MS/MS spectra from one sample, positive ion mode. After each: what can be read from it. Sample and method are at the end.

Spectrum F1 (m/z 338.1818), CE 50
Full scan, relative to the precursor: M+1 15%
**minor, <8%** 110.0713 [C5H8N3+] 95.0605 [C5H7N2+] 115.0867 [C5H11N2O+] 130.0975 [C5H12N3O+] 98.0963 [C6H12N+] 138.1023 [C7H12N3+] 71.0981 114.1023 124.0754 178.1564 97.0764 248.0655
**intermediate, 8-33%** 91.0540 [C7H7+] 338.1828 [C15H24N5O4+ (precursor)] 60.0556 119.0487 [C8H7O+] 116.0701 [C5H10NO2+] 158.0929 [C6H12N3O2+] 112.0870 [C5H10N3+] 206.0919 [C10H12N3O2+] 96.0808 [C6H10N+] 321.1571 72.0807 [C4H10N+]
**dominant, >33%** 136.0754 [C8H10NO+] 70.0650 [C4H8N+] 175.1185 [C6H15N4O2+]
Interpretation: Likely Kyotorphin, N=C(N)NCCCC(NC(=O)C(N)Cc1ccc(O)cc1)C(=O)O or a close isomer (C15H23N5O4, [M+H]+). Retention time: 12.5 min.
Candidates for C15H23N5O4 [M+H]+, with the chance of each: Kyotorphin, N=C(N)NCCCC(NC(=O)C(N)Cc1ccc(O)cc1)C(=O)O: 0.82 | other: 0.18

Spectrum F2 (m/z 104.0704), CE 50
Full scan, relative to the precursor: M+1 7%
**minor, <8%** 57.0335 [C3H5O+ loss of CH5NO] 104.0706 [C4H10NO2+ (precursor)] 74.0602 [C3H8NO+ loss of CH2O]
**intermediate, 8-33%** 58.0650 [C3H8N+ loss of CH2O2]
**dominant, >33%** 56.0494 [C3H6N+ loss of CH4O2] 61.0105
Interpretation: Ion C4H10NO2+, likely [M+H]+ of C4H9NO2; structure open. Retention time: 12.5 min.
Candidates for C4H9NO2 [M+H]+, with the chance of each: (3-aminooxetan-3-yl)methanol, NC1(CO)COC1: 0.11 | other: 0.89

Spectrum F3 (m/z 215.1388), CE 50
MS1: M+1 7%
**dominant, >33%** 70.0650 [C4H8N+]
Interpretation: Likely H-Pro-Val-OH, CC(C)C(NC(=O)C1CCCN1)C(=O)O or a close isomer (C10H18N2O3, [M+H]+). Likely class: Carboxylic acids and derivatives. Retention time: 12.5 min.
Candidates for C10H18N2O3 [M+H]+, with the chance of each: H-Pro-Val-OH, CC(C)C(NC(=O)C1CCCN1)C(=O)O: 0.78 | other: 0.22

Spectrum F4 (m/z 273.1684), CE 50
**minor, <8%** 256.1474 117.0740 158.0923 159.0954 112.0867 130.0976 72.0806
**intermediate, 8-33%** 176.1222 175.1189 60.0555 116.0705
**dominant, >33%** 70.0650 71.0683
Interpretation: Fragments with one fitting formula: 70.0650 C4H8N+. Often a marker: 70.0650 (proline immonium); isomers are possible. The spectrum may be mixed. Retention time: 12.5 min.

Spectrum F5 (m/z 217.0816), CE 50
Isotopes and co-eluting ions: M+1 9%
**minor, <8%** 56.0495 [C3H6N+] 116.0342 [C4H6NO3+] 89.1144 64.9411
**intermediate, 8-33%** 72.0806 [C4H10N+] 126.0554 [C6H8NO2+ loss of C2H5NO3] 88.0393 [C3H6NO2+] 70.0650 [C4H8N+]
**dominant, >33%** 84.0443 [C4H6NO+] 60.0442 [C2H6NO+] 106.0497 [C3H8NO3+]
Interpretation: Tentatively O=C1CCC(C(=O)NC(CO)C(=O)O)N1 or a related isomer (C8H12N2O5, [M+H]+). Retention time: 12.5 min.
Candidates, with the chance of each: O=C1CCC(C(=O)NC(CO)C(=O)O)N1 as [M+H]+: 0.46 | H-glu-ser-oh, NC(CCC(=O)O)C(=O)NC(CO)C(=O)O as [M+H-H2O]+: 0.09 | other: 0.45

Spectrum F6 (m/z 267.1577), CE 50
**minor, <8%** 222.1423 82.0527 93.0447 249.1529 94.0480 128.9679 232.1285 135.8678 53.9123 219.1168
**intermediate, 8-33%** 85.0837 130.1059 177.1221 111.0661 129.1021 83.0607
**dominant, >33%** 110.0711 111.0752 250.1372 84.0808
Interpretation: Fragments with one fitting formula: 129.1021 C6H13N2O+, 111.0661 C4H7N4+, 110.0711 C5H8N3+, 93.0447 C5H5N2+, 84.0808 C5H10N+, 83.0607 C4H7N2+. Often a marker: 110.0711 (histidine immonium), 84.0808 (lysine or pipecolate immonium); isomers are possible. The spectrum may be mixed. Retention time: 12.5 min.

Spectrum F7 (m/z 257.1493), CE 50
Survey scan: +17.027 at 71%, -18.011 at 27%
**intermediate, 8-33%** 222.9418 58.0647 [C3H8N+]
**dominant, >33%** 98.0964 [C6H12N+] 70.0650 [C4H8N+] 98.0600 [C5H8NO+]
Interpretation: Ion C12H21N2O4+, likely [M+H]+ of C12H20N2O4; structure open. Retention time: 12.5 min.
Candidates for C12H20N2O4 [M+H]+, with the chance of each: CCC(C)C(NC(=O)C1CCCN1C=O)C(=O)O (in silico): 0.08 | CC(C)CC(NC(=O)C1CCCN1C=O)C(=O)O (in silico): 0.07 | other: 0.85

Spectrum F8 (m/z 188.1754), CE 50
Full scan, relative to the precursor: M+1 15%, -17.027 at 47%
**minor, <8%** 142.1198 72.0444 [C3H6NO+] 48.0674 55.0309 108.9561
**intermediate, 8-33%** 146.0597
**dominant, >33%** 72.0807 [C4H10N+] 100.0755 [C5H10NO+ loss of C4H12N2]
Interpretation: Tentatively N8-Acetylspermidine, CC(=O)NCCCCNCCCN or a related isomer (C9H21N3O, [M+H]+). Retention time: 12.5 min.
Candidates for C9H21N3O [M+H]+, with the chance of each: N1-Acetylspermidine, CC(=O)NCCCNCCCCN: 0.30 | N8-Acetylspermidine, CC(=O)NCCCCNCCCN: 0.03 | other: 0.67

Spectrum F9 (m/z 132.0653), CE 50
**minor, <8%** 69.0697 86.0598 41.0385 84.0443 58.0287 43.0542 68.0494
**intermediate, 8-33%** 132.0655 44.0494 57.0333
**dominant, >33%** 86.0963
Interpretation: Ion formula C5H10NO3+; adduct and structure open. Some main peaks are unassigned, so the spectrum may be mixed. The spectrum may be mixed. Retention time: 12.6 min.

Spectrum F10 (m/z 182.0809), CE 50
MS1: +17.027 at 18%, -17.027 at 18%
**intermediate, 8-33%** 45.0175 171.0942
**dominant, >33%** 136.0757 [C8H10NO+ tyrosine immonium] 119.0492 [C8H7O+ loss of CH5NO2] 123.0442 [C7H7O2+ loss of C2H5NO] 91.0544 [C7H7+ benzyl/tropylium]
Interpretation: [M+H]+ of C9H11NO3, probably Tyrosine, NC(Cc1ccc(O)cc1)C(=O)O. Retention time: 12.6 min.
Candidates for C9H11NO3 [M+H]+, with the chance of each: Tyrosine, NC(Cc1ccc(O)cc1)C(=O)O: 0.90 | other: 0.10

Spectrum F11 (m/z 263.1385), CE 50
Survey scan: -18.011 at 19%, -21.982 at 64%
**minor, <8%** 86.0964 [C5H12N+] 56.0496 92.1210
**dominant, >33%** 70.0650 [C4H8N+]
Interpretation: Tentative composition C14H19N2O3+. Possibly formed in the source. Retention time: 12.6 min.

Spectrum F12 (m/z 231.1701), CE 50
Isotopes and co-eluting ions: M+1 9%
**minor, <8%** 70.0650
**intermediate, 8-33%** 55.0542 [C4H7+] 69.0697 [C5H9+]
**dominant, >33%** 72.0807 [C4H10N+] 86.0963 [C5H12N+]
Interpretation: Tentatively ValylIsoleucine, CCC(C)C(NC(=O)C(N)C(C)C)C(=O)O or a related isomer (C11H22N2O3, [M+H]+). Retention time: 12.6 min.

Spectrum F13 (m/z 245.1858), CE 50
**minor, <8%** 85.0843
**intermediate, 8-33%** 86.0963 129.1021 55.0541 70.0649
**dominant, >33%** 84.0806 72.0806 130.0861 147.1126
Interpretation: Fragments with one fitting formula: 147.1126 C6H15N2O2+, 130.0861 C6H12NO2+, 129.1021 C6H13N2O+, 86.0963 C5H12N+, 84.0806 C5H10N+, 72.0806 C4H10N+, 70.0649 C4H8N+, 55.0541 C4H7+. Often a marker: 86.0963 (leucine or isoleucine immonium), 84.0806 (lysine or pipecolate immonium); isomers are possible. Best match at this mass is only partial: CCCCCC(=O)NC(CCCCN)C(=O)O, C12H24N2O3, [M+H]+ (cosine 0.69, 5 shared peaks). Retention time: 12.6 min.

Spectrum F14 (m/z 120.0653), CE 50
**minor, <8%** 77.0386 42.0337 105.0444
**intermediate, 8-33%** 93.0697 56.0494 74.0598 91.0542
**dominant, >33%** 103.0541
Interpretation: Ion formula C4H10NO3+; adduct and structure open. The spectrum may be mixed. Retention time: 12.6 min.

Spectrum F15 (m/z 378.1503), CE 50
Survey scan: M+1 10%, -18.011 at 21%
**intermediate, 8-33%** 140.0707 [C7H10NO2+] 101.0707 [C4H9N2O+] 344.6946
**dominant, >33%** 84.0444 [C4H6NO+] 74.0599 [C3H8NO+] 203.1027 [C8H15N2O4+] 102.0547 [C4H8NO2+] 70.0651 [C4H8N+] 56.0495 [C3H6N+]
Interpretation: Tentatively Thr-Glu-Glu, CC(O)C(N)C(=O)NC(CCC(=O)O)C(=O)NC(CCC(=O)O)C(=O)O or a related isomer (C14H23N3O9, [M+H]+). Retention time: 12.6 min.
Candidates for C14H23N3O9 [M+H]+, with the chance of each: Thr-Glu-Glu, CC(O)C(N)C(=O)NC(CCC(=O)O)C(=O)NC(CCC(=O)O)C(=O)O: 0.51 | other: 0.49

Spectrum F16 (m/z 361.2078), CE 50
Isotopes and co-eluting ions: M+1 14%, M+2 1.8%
**intermediate, 8-33%** 129.1021 [C6H13N2O+] 130.1059 72.0805 [C4H10N+]
**dominant, >33%** 84.0806 [C5H10N+] 85.0838
Interpretation: Tentatively Lys-Val-Asp, CC(C)C(NC(=O)C(N)CCCCN)C(=O)NC(CC(=O)O)C(=O)O or a related isomer (C15H28N4O6, [M+H]+). Retention time: 12.6 min.
Candidates for C15H28N4O6 [M+H]+, with the chance of each: Lys-Val-Asp, CC(C)C(NC(=O)C(N)CCCCN)C(=O)NC(CC(=O)O)C(=O)O: 0.18 | other: 0.82

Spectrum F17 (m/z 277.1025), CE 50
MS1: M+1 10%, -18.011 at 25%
**minor, <8%** 56.0495 [C3H6N+] 168.0666 84.0805 [C5H10N+] 70.0650 66.9927 161.9448 199.7845
**intermediate, 8-33%** 130.0495 [C5H8NO3+] 102.0550 [C4H8NO2+] 148.0605 [C5H10NO4+]
**dominant, >33%** 84.0443 [C4H6NO+]
Interpretation: Tentatively Glu-glu, NC(CCC(=O)O)C(=O)NC(CCC(=O)O)C(=O)O or a related isomer (C10H16N2O7, [M+H]+). Retention time: 12.6 min.
Candidates for C10H16N2O7 [M+H]+, with the chance of each: Glu-glu, NC(CCC(=O)O)C(=O)NC(CCC(=O)O)C(=O)O: 0.69 | .gamma.-Glutamyl-L-glutamic Acid, NC(CCC(=O)NC(CCC(=O)O)C(=O)O)C(=O)O: 0.07 | other: 0.24

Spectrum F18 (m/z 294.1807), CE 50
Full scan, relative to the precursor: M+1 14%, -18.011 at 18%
**minor, <8%** 129.1024 [C6H13N2O+] 120.0810 [C8H10N+] 130.0854 [C6H12NO2+] 70.0647 76.9160
**dominant, >33%** 84.0806 [C5H10N+]
Interpretation: Tentatively Lysylphenylalanine, NCCCCC(N)C(=O)NC(Cc1ccccc1)C(=O)O or a related isomer (C15H23N3O3, [M+H]+). Retention time: 12.6 min.
Candidates for C15H23N3O3 [M+H]+, with the chance of each: Lysylphenylalanine, NCCCCC(N)C(=O)NC(Cc1ccccc1)C(=O)O: 0.35 | phenylalanyllysine, NCCCCC(NC(=O)C(N)Cc1ccccc1)C(=O)O: 0.06 | other: 0.59

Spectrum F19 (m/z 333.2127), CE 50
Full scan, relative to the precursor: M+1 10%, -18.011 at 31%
**intermediate, 8-33%** 92.0574 60.0443 [C2H6NO+] 174.1274 [C12H16N+] 69.0484
**dominant, >33%** 84.0805 [C5H10N+] 159.1121 [C7H15N2O2+] 91.0542 [C7H7+] 72.0806 [C4H10N+] 130.0862 [C6H12NO2+] 58.0651 [C3H8N+] 129.1024 [C6H13N2O+] 147.1129 [C6H15N2O2+]
Interpretation: Tentatively valylseryllysine, CC(C)C(N)C(=O)NC(CO)C(=O)NC(CCCCN)C(=O)O or a related isomer (C14H28N4O5, [M+H]+). Retention time: 12.6 min.
Candidates for C14H28N4O5 [M+H]+, with the chance of each: valylseryllysine, CC(C)C(N)C(=O)NC(CO)C(=O)NC(CCCCN)C(=O)O: 0.37 | serylvalyllysine, CC(C)C(NC(=O)C(N)CO)C(=O)NC(CCCCN)C(=O)O: 0.08 | other: 0.55

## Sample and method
Organism: Escherichia coli
Instrument: Thermo Orbitrap Exploris 240
Time: 4 h
Material: culture supernatant
Strain: clinical isolate
Treatment: untreated growth control
Data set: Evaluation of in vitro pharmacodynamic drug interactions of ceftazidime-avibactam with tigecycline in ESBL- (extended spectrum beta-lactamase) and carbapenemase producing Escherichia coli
